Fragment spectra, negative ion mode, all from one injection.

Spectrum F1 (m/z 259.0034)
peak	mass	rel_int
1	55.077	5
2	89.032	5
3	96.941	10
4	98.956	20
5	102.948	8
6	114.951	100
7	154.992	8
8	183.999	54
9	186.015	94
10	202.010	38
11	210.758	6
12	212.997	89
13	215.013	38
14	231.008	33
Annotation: Precursor loses CO to 231.008, CO2 to 215.013, CH2O2 to 212.997. Eluted at 9.1 min. Collision energy 35.

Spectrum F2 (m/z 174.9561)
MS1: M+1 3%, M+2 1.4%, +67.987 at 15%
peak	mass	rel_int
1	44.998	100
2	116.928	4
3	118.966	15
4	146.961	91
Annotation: Likely inorganic or metal-containing ion. (p = 0.80). Eluted at 9.0 min. Collision energy 20.

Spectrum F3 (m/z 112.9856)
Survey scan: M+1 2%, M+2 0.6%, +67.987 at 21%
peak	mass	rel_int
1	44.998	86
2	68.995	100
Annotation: Likely Trifluoroacetic acid, O=C(O)C(F)(F)F (C2HF3O2, [M-H]-). (p = 0.81). Eluted at 9.4 min. Collision energy 20.
Structure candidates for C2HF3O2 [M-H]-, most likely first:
- Trifluoroacetic acid, O=C(O)C(F)(F)F 0.81
- other 0.19
Assigned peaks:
- 68.995: CF3- loss of CO2

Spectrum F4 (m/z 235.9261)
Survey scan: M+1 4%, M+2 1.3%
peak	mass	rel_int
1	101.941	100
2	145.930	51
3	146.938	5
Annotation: Likely inorganic or metal-containing ion. (p = 0.80). Eluted at 9.0 min. Collision energy 20.

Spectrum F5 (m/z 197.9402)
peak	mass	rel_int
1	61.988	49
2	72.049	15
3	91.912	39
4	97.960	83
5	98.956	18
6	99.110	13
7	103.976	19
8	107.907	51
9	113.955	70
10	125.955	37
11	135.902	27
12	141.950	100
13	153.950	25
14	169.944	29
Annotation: Likely inorganic or metal-containing ion. (p = 0.80). Eluted at 9.5 min. Collision energy 20.

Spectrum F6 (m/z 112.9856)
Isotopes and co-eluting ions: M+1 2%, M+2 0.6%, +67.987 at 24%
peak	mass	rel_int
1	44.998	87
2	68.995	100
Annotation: Likely Trifluoroacetic acid, O=C(O)C(F)(F)F (C2HF3O2, [M-H]-). (p = 0.81). Eluted at 9.0 min. Collision energy 20.
Structure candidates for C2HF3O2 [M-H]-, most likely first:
- Trifluoroacetic acid, O=C(O)C(F)(F)F 0.81
- other 0.19
Assigned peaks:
- 68.995: CF3- loss of CO2

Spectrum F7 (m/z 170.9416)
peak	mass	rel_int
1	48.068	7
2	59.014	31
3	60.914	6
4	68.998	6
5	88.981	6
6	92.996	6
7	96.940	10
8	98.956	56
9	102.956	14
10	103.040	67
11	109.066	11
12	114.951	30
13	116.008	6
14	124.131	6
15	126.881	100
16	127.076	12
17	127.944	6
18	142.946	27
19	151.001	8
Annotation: Likely inorganic or metal-containing ion. (p = 0.80) The spectrum may be mixed. Eluted at 9.3 min. Collision energy 20.

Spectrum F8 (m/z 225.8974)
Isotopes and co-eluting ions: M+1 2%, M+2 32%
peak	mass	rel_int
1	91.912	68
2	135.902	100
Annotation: Likely inorganic or metal-containing ion. (p = 0.80). Eluted at 9.5 min. Collision energy 20.

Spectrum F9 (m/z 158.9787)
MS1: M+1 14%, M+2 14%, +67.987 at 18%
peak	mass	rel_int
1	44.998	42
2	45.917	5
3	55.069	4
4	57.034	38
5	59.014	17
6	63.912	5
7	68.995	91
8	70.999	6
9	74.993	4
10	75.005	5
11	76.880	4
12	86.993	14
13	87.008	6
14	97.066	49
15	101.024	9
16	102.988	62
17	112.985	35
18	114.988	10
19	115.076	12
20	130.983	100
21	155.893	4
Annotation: Reads as magnesium adduct ion (MgC4H2NO3Na-). (p = 0.52). Eluted at 9.0 min. Collision energy 20.

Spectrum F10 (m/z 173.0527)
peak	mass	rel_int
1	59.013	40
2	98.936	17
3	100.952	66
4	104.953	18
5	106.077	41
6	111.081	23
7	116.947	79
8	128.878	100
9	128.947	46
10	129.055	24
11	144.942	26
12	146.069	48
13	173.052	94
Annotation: No annotation. The spectrum may be mixed. Eluted at 9.3 min. Collision energy 20.

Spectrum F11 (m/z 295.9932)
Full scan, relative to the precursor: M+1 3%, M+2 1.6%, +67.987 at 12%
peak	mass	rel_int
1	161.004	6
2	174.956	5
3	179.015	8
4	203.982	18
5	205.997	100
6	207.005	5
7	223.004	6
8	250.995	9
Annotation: Formula candidates: C7H11N3O4PS2- (62% of fragment height). Eluted at 9.1 min. Collision energy 20.

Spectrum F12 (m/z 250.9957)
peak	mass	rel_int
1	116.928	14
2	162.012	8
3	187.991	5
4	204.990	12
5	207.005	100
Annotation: Precursor loses CO2 to 207.005, CH2O2 to 204.990. Formula candidates: C10H7N2O2S2- (49% of fragment height). Assuming C10H7N2O2S2-: fragment formulas: 207.005 C9H7N2S2-, 204.990 C9H5N2S2-. Eluted at 9.2 min. Collision energy 20.

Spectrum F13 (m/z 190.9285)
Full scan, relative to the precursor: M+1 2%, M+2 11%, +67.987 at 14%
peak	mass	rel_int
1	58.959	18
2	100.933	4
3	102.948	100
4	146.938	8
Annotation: Likely inorganic or metal-containing ion. (p = 0.80). Eluted at 9.4 min. Collision energy 20.

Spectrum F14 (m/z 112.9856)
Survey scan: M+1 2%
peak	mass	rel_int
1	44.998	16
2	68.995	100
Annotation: [M-H]- of C2HF3O2; a weak lead is Trifluoroacetic acid, O=C(O)C(F)(F)F or something close to it. (p = 0.52). Eluted at 9.1 min. Collision energy 20.
Structure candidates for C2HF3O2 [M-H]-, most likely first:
- Trifluoroacetic acid, O=C(O)C(F)(F)F 0.49
- other 0.51
Assigned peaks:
- 68.995: CF3- loss of CO2

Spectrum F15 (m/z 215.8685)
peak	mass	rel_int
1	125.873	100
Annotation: Likely inorganic or metal-containing ion. (p = 0.65). Eluted at 9.0 min. Collision energy 20.

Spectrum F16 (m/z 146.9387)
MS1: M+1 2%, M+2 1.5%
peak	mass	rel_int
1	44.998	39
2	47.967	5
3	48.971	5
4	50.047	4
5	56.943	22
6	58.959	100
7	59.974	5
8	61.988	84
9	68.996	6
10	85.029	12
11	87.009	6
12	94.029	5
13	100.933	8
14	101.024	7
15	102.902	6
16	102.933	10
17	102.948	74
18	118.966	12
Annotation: Precursor loses CO2 to 102.948. Eluted at 9.2 min. Collision energy 20.

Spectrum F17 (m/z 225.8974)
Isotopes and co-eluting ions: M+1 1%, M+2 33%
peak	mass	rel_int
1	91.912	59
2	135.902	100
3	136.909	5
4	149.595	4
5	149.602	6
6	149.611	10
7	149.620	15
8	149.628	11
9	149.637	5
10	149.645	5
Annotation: Likely inorganic or metal-containing ion. (p = 0.80). Eluted at 9.4 min. Collision energy 20.

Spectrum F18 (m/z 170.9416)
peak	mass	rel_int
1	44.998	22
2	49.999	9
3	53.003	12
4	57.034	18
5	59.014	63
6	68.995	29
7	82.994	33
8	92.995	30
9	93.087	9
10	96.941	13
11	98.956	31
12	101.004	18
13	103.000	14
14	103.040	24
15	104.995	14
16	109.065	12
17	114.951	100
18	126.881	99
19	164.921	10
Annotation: Likely inorganic or metal-containing ion. This scan alone may not settle the call. (p = 0.78) The spectrum may be mixed. Eluted at 9.5 min. Collision energy 35.

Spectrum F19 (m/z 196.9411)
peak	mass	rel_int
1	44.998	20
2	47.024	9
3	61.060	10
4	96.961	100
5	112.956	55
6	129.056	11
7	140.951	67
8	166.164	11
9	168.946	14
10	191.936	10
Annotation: Likely inorganic or metal-containing ion. (p = 0.80). Eluted at 9.4 min. Collision energy 20.

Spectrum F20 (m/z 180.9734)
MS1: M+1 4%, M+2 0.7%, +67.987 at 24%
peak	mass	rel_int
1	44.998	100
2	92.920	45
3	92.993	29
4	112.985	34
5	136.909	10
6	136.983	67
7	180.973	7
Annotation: Likely inorganic or metal-containing ion. (p = 0.80). Eluted at 9.4 min. Collision energy 20.

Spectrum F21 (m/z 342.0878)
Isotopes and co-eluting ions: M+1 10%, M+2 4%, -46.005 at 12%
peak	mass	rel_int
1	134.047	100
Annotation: Tentative composition C12H16N5O5S-. (p = 0.66). Eluted at 9.3 min. Collision energy 20.
Assigned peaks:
- 134.047: C5H4N5-

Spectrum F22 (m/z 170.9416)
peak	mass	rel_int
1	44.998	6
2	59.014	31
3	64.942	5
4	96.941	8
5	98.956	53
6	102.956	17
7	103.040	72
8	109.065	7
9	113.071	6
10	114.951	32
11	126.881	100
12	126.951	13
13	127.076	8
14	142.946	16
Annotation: Likely inorganic or metal-containing ion. (p = 0.80) The spectrum may be mixed. Eluted at 9.0 min. Collision energy 20.

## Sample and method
Source: Homo sapiens
Mass spectrometer: Thermo Orbitrap Fusion Lumos Tribrid
Preparation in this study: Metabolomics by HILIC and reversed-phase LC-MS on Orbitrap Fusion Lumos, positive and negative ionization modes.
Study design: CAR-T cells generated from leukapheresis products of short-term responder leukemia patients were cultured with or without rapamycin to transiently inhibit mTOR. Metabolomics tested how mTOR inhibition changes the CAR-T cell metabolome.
Run details: method: reversed-phase negative mode; health: leukemia, short-term responder to CD19 CAR T therapy; treatment: untreated control; material: CAR-T cells
Project: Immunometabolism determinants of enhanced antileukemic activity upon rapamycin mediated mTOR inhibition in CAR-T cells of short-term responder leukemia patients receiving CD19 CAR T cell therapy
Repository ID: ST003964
